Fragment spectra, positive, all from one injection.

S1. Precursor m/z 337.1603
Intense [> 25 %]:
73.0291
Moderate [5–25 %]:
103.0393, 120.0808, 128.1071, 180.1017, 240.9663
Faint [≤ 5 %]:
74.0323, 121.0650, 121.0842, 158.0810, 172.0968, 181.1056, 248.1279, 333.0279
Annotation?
Low-mass fragments fit 128.1071 C7H14NO+, 120.0808 C8H10N+, 103.0393 C4H7O3+. Elutes at 3.8 min.

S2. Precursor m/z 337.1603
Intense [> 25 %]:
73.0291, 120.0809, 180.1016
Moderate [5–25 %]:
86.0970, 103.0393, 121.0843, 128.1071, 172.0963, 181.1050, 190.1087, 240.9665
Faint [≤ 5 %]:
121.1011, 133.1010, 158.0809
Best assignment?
Low-mass fragments fit 128.1071 C7H14NO+, 120.0809 C8H10N+, 103.0393 C4H7O3+, 86.0970 C5H12N+. Elutes at 3.9 min.

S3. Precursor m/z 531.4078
Intense [> 25 %]:
57.0707 [C4H9+], 71.0862 [C5H11+], 73.0291 [C3H5O2+], 105.0008 [C3H5O2S+]
Moderate [5–25 %]:
69.0705 [C5H9+], 85.1017 [C6H13+], 97.1015 [C7H13+], 123.0111 [C3H7O3S+]
Faint [≤ 5 %]:
77.0061, 83.0861 [C6H11+], 86.0969, 89.0602, 106.0046, 111.1171 [C8H15+]
Identity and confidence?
Likely CCCCCCCCCCCCOC(=O)CCSCCC(=O)OCCCCCCC(O)CCCCC or a close isomer (C30H58O5S, [M+H]+). Class: Carboxylic acids and derivatives. Elutes at 3.9 min.
Chance of each structure for C30H58O5S [M+H]+: Didodecyl 3,3'-sulphinylbispropionate, CCCCCCCCCCCCOC(=O)CC[S+]([O-])CCC(=O)OCCCCCCCCCCCC (30%) | CCCCCCCCCCCCOC(=O)CCSCCC(=O)OCCCCCCC(O)CCCCC (5%) | CCCCCCCCCCCCOC(=O)CCSCC(O)C(=O)OCCCCCCCCCCCC (4%) | CC(C)CCCCCCCCCOC(=O)CC[S+]([O-])CCC(=O)OCCCCCCCCCC(C)C (in silico) (3%) | CCCCCCCCCCCCOC(=O)CCSCCC(=O)OCCCCCCCCCCCCO (in silico) (3%) | something else (55%)

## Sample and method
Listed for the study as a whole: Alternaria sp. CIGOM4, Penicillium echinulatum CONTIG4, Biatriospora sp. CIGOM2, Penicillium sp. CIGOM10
Instrument: Q Exactive Plus
Extract: methanol-chloroform 1:1, defatted with hexane
Material: fungal solid rice culture extract
Title: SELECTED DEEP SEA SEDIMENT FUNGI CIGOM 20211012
Tags: marine fungi, deep-sea sediments, metabolomics
Accession: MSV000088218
